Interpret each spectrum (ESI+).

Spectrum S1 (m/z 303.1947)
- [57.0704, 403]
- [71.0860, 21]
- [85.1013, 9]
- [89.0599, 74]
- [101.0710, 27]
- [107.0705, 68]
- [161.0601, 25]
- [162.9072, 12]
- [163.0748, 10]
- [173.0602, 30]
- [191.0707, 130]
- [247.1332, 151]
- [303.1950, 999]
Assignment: Likely formula C19H26O3 ([M+H]+, ion C19H27O3+). Confidence 0.81. Eluted at 5.4 min.
Assigned peaks: 57.0704: C4H9+; 71.0860: C5H11+; 107.0705: C4H11O3+ (C15H16 lost); 161.0601: C10H9O2+ (C9H18O lost); 173.0602: C11H9O2+ (C8H18O lost); 191.0707: C11H11O3+ (C8H16 lost); 247.1332: C15H19O3+ (C4H8 lost); 303.1950: C19H27O3+ precursor

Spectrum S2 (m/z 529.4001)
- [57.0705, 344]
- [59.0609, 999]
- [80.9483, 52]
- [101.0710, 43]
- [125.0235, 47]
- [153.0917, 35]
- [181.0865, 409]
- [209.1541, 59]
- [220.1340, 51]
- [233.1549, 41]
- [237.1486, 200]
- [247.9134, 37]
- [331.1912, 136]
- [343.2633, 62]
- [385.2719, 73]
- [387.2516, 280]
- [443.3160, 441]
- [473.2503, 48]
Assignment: Ion formula probably C32H53N2O4+. Confidence 0.53. Eluted at 5.7 min.
Assigned peaks: 57.0705: C4H9+; 59.0609: C2H7N2+; 101.0710: C4H9N2O+; 125.0235: C6H5O3+; 181.0865: C10H13O3+; 209.1541: C13H21O2+; 220.1340: C13H18NO2+; 233.1549: C15H21O2+; 237.1486: C14H21O3+; 331.1912: C20H27O4+ (C12H26N2 lost); 343.2633: C23H35O2+ (C9H18N2O2 lost); 387.2516: C24H35O4+ (C8H18N2 lost); 443.3160: C28H43O4+ (C4H10N2 lost)

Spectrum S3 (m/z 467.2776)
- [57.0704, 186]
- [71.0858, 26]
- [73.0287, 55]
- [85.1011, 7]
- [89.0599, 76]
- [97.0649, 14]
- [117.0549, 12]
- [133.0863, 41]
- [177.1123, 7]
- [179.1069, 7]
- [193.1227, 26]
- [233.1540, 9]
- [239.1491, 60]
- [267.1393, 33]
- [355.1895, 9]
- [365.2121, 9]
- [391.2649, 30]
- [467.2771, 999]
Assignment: Likely formula C27H40O5 ([M+Na]+, ion C27H40NaO5+). This ion alone may not settle the call. Confidence 0.89. Eluted at 5.5 min.
Assigned peaks: 57.0704: C4H9+; 71.0858: C5H11+; 73.0287: C3H5O2+; 97.0649: C6H9O+; 117.0549: C5H9O3+; 193.1227: C12H17O2+; 233.1540: C15H21O2+; 267.1393: C18H19O2+; 365.2121: C24H29O3+ (C3H11NaO2 lost); 391.2649: C27H35O2+ (H5NaO3 lost); 467.2771: C27H40NaO5+ precursor

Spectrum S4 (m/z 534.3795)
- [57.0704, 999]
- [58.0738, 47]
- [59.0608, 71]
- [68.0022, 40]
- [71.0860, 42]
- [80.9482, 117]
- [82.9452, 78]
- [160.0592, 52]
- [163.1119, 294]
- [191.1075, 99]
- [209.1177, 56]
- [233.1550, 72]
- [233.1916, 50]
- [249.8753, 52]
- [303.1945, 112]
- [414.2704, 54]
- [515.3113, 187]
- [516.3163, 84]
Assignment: Ion formula probably C31H52NO6+. Confidence 0.69. Eluted at 5.7 min.
Assigned peaks: 57.0704: C4H9+; 71.0860: C5H11+; 163.1119: C11H15O+; 191.1075: C12H15O2+; 209.1177: C12H17O3+; 233.1550: C15H21O2+; 233.1916: C16H25O+; 303.1945: C19H27O3+

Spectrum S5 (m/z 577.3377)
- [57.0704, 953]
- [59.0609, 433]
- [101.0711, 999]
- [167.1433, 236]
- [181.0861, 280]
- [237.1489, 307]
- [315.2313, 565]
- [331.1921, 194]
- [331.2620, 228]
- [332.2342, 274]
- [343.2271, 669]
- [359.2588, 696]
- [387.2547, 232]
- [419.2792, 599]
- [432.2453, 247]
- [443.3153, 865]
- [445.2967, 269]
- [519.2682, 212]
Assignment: Neutral losses: C5H8O4 to 445.2967. Small ions: 101.0711 C4H9N2O+, 59.0609 C2H7N2+, 57.0704 C4H9+. Formula: undetermined. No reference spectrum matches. Eluted at 5.5 min.

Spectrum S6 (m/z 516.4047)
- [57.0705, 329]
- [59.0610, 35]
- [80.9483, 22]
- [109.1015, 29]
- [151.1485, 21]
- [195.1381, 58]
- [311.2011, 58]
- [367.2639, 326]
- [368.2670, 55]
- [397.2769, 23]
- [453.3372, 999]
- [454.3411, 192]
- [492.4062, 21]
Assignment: Likely formula C32H50O4 ([M+NH4]+, ion C32H54NO4+). Confidence 0.88. Eluted at 5.7 min.
Assigned peaks: 57.0705: C4H9+; 195.1381: C12H19O2+; 453.3372: C30H45O3+ (C2H9NO lost)

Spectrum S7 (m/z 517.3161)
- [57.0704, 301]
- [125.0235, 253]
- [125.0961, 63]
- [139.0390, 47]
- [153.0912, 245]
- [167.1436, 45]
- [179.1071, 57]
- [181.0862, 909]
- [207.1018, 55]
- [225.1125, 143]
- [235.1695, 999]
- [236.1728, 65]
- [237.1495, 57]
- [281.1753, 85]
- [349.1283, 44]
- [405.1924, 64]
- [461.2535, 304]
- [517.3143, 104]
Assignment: Ion formula probably C30H45O7+. Confidence 0.80. Eluted at 5.4 min.
Assigned peaks: 57.0704: C4H9+; 125.0235: C6H5O3+; 125.0961: C8H13O+; 139.0390: C7H7O3+; 153.0912: C9H13O2+; 167.1436: C11H19O+; 179.1071: C11H15O2+; 181.0862: C10H13O3+; 207.1018: C12H15O3+; 225.1125: C12H17O4+; 235.1695: C15H23O2+; 237.1495: C14H21O3+; 281.1753: C16H25O4+; 349.1283: C18H21O7+ (C12H24 lost); 405.1924: C22H29O7+ (C8H16 lost); 461.2535: C26H37O7+ (C4H8 lost); 517.3143: C30H45O7+ precursor

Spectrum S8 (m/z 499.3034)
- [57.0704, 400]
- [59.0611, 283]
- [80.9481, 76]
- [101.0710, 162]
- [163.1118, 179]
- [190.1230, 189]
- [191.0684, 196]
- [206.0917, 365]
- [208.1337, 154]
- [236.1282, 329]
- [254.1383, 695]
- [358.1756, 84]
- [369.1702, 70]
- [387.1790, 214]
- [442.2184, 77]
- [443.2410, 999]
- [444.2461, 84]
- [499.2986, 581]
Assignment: Neutral losses: C4H8 to 443.2410. Small ions: 101.0710 C4H9N2O+, 59.0611 C2H7N2+, 57.0704 C4H9+. Formula: undetermined. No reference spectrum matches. Eluted at 5.5 min.

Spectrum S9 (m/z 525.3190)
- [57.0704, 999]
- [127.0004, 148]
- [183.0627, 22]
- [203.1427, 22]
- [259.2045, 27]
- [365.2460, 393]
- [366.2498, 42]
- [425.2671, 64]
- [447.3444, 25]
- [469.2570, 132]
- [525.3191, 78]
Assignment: Neutral losses: C4H8 to 469.2570. Small ions: 57.0704 C4H9+. Ranked ion formulas (unconfirmed): C30H46NaO6+, score 0.20. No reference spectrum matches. Eluted at 5.8 min.

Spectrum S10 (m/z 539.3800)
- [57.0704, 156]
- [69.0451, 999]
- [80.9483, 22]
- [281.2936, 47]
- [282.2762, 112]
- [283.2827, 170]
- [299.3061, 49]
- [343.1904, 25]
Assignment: Small ions: 69.0451 C3H5N2+, 57.0704 C4H9+. Formula: undetermined. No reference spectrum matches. Eluted at 5.7 min.

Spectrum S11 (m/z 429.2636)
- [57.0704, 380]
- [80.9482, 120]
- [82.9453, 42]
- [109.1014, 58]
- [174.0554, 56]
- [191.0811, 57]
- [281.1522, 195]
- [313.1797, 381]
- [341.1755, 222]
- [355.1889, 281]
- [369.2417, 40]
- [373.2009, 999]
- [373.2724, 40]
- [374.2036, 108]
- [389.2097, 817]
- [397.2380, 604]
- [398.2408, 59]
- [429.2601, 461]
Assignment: Likely formula C26H36O5 ([M+H]+, ion C26H37O5+). Confidence 0.86. Eluted at 5.6 min.
Assigned peaks: 57.0704: C4H9+; 109.1014: C8H13+; 313.1797: C20H25O3+ (C6H12O2 lost); 341.1755: C21H25O4+ (C5H12O lost); 355.1889: C22H27O4+ (C4H10O lost); 373.2009: C22H29O5+ (C4H8 lost); 397.2380: C25H33O4+ (CH4O lost); 429.2601: C26H37O5+ precursor

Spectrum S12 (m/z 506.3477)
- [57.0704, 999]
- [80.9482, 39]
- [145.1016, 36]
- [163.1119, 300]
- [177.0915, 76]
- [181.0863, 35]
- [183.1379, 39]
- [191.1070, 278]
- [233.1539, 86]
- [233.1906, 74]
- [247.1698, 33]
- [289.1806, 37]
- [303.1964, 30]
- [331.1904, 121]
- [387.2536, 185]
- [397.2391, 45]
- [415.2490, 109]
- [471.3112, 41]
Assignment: Likely formula C29H44O6 ([M+NH4]+, ion C29H48NO6+). Confidence 0.86. Eluted at 5.7 min.
Assigned peaks: 57.0704: C4H9+; 163.1119: C11H15O+; 177.0915: C11H13O2+; 191.1070: C12H15O2+; 233.1539: C15H21O2+; 233.1906: C16H25O+; 331.1904: C20H27O4+ (C9H21NO2 lost); 387.2536: C24H35O4+ (C5H13NO2 lost); 471.3112: C29H43O5+ (H2O + NH3 lost)

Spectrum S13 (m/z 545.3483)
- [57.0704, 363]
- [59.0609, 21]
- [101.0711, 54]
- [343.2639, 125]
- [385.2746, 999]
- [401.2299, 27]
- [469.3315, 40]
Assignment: Small ions: 101.0711 C4H9N2O+, 57.0704 C4H9+. Formula: undetermined. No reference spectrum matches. Eluted at 5.5 min.

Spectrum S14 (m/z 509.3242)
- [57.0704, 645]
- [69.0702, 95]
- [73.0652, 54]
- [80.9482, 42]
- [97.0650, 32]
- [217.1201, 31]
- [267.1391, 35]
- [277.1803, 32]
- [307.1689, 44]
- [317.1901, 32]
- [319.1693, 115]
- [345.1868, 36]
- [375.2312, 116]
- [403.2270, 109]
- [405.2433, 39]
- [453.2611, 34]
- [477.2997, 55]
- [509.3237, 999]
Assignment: Ion formula probably C30H46NaO5+. This scan alone may not settle the call. Confidence 0.59. Eluted at 5.7 min.
Assigned peaks: 57.0704: C4H9+; 69.0702: C5H9+; 73.0652: C4H9O+; 97.0650: C6H9O+; 217.1201: C12H18NaO2+; 267.1391: C18H19O2+; 277.1803: C17H25O3+; 307.1689: C19H24NaO2+; 375.2312: C24H32NaO2+ (C6H14O3 lost); 453.2611: C26H38NaO5+ (C4H8 lost); 477.2997: C29H42NaO4+ (CH4O lost); 509.3237: C30H46NaO5+ precursor

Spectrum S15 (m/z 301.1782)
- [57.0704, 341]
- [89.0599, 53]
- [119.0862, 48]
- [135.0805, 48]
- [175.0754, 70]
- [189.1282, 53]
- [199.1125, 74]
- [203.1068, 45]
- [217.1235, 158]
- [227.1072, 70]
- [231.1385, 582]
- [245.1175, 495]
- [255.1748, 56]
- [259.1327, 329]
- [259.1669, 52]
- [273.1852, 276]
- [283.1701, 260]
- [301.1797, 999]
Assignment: Small ions: 119.0862 C9H11+, 89.0599 C4H9O2+, 57.0704 C4H9+. Formula: undetermined. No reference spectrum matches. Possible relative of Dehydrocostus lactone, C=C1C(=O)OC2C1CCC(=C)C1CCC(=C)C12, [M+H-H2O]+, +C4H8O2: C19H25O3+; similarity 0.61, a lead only. Eluted at 5.6 min.

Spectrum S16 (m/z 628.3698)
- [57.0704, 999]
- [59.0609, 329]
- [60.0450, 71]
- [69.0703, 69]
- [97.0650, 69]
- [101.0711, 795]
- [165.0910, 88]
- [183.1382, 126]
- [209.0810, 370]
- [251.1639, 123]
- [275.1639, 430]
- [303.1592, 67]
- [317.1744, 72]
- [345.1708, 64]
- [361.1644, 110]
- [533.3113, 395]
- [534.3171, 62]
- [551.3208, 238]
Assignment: Likely formula C32H50O11 ([M+NH4]+, ion C32H54NO11+). Confidence 0.84. Eluted at 5.5 min.
Assigned peaks: 57.0704: C4H9+; 69.0703: C5H9+; 97.0650: C6H9O+; 165.0910: C10H13O2+; 183.1382: C11H19O2+; 209.0810: C11H13O4+; 251.1639: C15H23O3+; 275.1639: C17H23O3+; 303.1592: C18H23O4+; 317.1744: C19H25O4+; 345.1708: C20H25O5+; 533.3113: C30H45O8+ (C2H9NO3 lost); 551.3208: C30H47O9+ (C2H7NO2 lost)

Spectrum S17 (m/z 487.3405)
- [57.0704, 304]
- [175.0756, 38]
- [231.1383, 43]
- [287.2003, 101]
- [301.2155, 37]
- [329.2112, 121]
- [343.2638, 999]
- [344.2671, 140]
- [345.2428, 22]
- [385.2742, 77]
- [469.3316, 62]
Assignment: Ion formula probably C30H47O5+. This ion alone may not settle the call. Confidence 0.56. Eluted at 5.6 min.
Assigned peaks: 57.0704: C4H9+; 231.1383: C15H19O2+; 287.2003: C19H27O2+; 329.2112: C21H29O3+ (C9H18O2 lost); 343.2638: C23H35O2+ (C7H12O3 lost); 385.2742: C25H37O3+ (C5H10O2 lost); 469.3316: C30H45O4+ (H2O lost)

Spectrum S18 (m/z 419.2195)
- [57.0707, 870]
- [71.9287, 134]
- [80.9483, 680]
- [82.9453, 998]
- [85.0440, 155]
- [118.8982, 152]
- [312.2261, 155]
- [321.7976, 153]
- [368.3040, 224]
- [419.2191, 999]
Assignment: Composition C25H32NaO4+; not identified further. This ion alone may not settle the call. Eluted at 5.8 min.

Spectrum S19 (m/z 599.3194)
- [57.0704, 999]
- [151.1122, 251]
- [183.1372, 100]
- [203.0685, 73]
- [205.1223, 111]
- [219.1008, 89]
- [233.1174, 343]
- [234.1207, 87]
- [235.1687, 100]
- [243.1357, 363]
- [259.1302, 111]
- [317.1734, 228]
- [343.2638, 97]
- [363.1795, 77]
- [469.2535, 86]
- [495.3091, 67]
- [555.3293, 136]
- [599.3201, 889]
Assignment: Likely formula C32H48O9 ([M+Na]+, ion C32H48NaO9+). This scan alone may not settle the call. Confidence 0.83. Eluted at 5.4 min.
Assigned peaks: 57.0704: C4H9+; 151.1122: C10H15O+; 183.1372: C11H19O2+; 203.0685: C10H12NaO3+; 205.1223: C13H17O2+; 219.1008: C13H15O3+; 233.1174: C14H17O3+; 235.1687: C15H23O2+; 243.1357: C14H20NaO2+; 259.1302: C14H20NaO3+; 343.2638: C23H35O2+; 555.3293: C31H48NaO7+ (CO2 lost); 599.3201: C32H48NaO9+ precursor

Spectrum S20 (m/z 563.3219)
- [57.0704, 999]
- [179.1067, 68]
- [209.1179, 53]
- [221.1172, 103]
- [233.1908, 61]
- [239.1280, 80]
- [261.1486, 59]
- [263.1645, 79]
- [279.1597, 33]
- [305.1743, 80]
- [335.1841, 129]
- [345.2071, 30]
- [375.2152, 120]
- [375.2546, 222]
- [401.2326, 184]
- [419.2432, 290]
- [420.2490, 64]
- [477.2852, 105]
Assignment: Ion formula probably C31H47O9+. Confidence 0.72. Eluted at 5.7 min.
Assigned peaks: 57.0704: C4H9+; 179.1067: C11H15O2+; 209.1179: C12H17O3+; 221.1172: C13H17O3+; 233.1908: C16H25O+; 239.1280: C13H19O4+; 261.1486: C16H21O3+; 263.1645: C16H23O3+; 305.1743: C18H25O4+; 335.1841: C19H27O5+; 375.2152: C22H31O5+ (C9H16O4 lost); 375.2546: C23H35O4+ (C8H12O5 lost); 401.2326: C24H33O5+ (C7H14O4 lost); 419.2432: C24H35O6+ (C7H12O3 lost); 477.2852: C27H41O7+ (C4H6O2 lost)

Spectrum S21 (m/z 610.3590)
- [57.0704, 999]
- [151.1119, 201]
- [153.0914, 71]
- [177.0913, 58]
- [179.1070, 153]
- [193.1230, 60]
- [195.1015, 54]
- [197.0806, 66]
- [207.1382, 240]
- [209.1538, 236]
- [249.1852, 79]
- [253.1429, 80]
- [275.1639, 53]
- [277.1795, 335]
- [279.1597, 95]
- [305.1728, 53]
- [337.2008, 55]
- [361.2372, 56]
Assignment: Likely formula C32H48O10 ([M+NH4]+, ion C32H52NO10+). Confidence 0.83. Eluted at 5.4 min.
Assigned peaks: 57.0704: C4H9+; 151.1119: C10H15O+; 153.0914: C9H13O2+; 177.0913: C11H13O2+; 179.1070: C11H15O2+; 193.1230: C12H17O2+; 195.1015: C11H15O3+; 197.0806: C10H13O4+; 207.1382: C13H19O2+; 209.1538: C13H21O2+; 249.1852: C16H25O2+; 253.1429: C14H21O4+; 275.1639: C17H23O3+; 277.1795: C17H25O3+; 279.1597: C16H23O4+; 337.2008: C19H29O5+; 361.2372: C22H33O4+

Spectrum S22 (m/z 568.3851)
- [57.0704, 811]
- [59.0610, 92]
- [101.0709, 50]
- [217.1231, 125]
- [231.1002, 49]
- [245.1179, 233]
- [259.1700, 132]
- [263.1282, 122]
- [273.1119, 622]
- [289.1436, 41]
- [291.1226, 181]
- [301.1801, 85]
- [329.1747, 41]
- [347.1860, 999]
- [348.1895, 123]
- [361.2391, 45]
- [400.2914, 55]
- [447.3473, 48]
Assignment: Small ions: 101.0709 C4H9N2O+, 59.0610 C2H7N2+, 57.0704 C4H9+. Formula: undetermined. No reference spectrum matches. Eluted at 5.4 min.

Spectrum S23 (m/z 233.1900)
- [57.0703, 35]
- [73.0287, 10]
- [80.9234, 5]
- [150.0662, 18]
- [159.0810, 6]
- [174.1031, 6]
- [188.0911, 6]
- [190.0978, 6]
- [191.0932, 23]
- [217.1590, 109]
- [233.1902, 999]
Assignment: Ion formula probably C16H25O+. Confidence 0.65. Eluted at 5.7 min.
Assigned peaks: 57.0703: C4H9+ (C12H16O lost); 217.1590: C15H21O+ (CH4 lost); 233.1902: C16H25O+ precursor

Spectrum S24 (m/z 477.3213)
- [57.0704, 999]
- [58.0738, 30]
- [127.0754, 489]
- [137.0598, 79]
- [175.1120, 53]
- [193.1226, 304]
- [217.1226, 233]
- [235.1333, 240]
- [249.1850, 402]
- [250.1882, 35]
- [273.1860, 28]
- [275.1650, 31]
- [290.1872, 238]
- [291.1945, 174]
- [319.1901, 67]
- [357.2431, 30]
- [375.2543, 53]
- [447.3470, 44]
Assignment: Ion formula probably C28H45O6+. Confidence 0.65. Eluted at 5.7 min.
Assigned peaks: 57.0704: C4H9+; 127.0754: C7H11O2+; 137.0598: C8H9O2+; 175.1120: C12H15O+; 193.1226: C12H17O2+; 217.1226: C14H17O2+; 235.1333: C14H19O3+; 249.1850: C16H25O2+; 290.1872: C18H26O3+•; 291.1945: C18H27O3+ (C10H18O3 lost); 319.1901: C19H27O4+ (C9H18O2 lost); 375.2543: C23H35O4+ (C5H10O2 lost)

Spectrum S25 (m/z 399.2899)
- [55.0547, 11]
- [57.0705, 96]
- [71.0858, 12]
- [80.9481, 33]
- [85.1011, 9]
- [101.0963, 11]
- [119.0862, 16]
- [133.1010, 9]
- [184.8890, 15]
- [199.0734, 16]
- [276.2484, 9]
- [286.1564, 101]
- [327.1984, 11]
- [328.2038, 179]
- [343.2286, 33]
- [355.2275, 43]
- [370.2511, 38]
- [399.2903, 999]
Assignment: Neutral losses: C4H8 to 343.2286. Ranked ion formulas (unconfirmed): C26H39O3+, score 0.79. Under C26H39O3+: fragment formulas: 355.2275 C23H31O3+, 343.2286 C22H31O3+, 133.1010 C10H13+, 119.0862 C9H11+, 101.0963 C6H13O+, 85.1011 C6H13+, 71.0858 C5H11+, 57.0705 C4H9+, 55.0547 C4H7+. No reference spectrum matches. Eluted at 5.8 min.

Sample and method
Source given for the study: environmental samples
MS platform: Q Exactive
Preparation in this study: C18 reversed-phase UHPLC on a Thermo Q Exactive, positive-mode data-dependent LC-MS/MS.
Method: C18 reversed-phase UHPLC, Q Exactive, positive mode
Data set: EMP 500 Metabolomics
Accession: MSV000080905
